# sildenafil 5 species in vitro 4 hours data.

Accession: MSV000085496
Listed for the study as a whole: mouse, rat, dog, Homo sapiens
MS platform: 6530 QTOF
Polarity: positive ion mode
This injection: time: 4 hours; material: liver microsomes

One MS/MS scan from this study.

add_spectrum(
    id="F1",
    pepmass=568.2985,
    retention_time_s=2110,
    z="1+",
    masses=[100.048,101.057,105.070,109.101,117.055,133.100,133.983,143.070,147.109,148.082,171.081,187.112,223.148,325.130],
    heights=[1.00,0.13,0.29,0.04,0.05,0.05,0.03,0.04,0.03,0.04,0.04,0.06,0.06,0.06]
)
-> Tentative composition C25H46NO13+. This spectrum alone may not be enough to confirm it. Much of the strong signal is not assigned to this ion.
